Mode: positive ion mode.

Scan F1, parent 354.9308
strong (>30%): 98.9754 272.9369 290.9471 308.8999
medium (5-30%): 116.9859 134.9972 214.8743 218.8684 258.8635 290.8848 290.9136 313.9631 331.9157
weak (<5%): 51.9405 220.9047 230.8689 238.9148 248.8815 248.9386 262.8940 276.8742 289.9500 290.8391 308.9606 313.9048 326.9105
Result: Reads as inorganic or metal-containing ion. Elutes at 14.1 min.

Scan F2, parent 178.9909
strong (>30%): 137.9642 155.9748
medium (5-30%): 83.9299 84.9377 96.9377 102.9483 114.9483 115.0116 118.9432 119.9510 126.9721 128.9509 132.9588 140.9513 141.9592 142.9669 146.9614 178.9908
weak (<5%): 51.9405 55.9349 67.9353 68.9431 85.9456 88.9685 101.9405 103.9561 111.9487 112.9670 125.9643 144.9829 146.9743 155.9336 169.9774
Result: Reads as inorganic or metal-containing ion. Elutes at 14.1 min.

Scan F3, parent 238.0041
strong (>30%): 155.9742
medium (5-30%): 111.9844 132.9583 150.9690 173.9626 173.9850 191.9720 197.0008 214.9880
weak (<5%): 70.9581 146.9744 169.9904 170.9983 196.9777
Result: Reads as inorganic or metal-containing ion. Elutes at 14.1 min.

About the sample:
Source: Gordonibacter pamelaeae
Instrument: Q Exactive
Preparation in this study: Cultures extracted with methanol-water (1:1 or 4:1), sulfa drugs as internal standards; reverse phase C18 LC-MS on Q Exactive, positive ion mode.
Sample: time: 120 h; extract: methanol-water 4:1; material: bacterial culture; setting: anaerobic; medium: PBS 1x enriched with chemical compounds; method: reverse phase C18, positive mode, Q Exactive
Dataset: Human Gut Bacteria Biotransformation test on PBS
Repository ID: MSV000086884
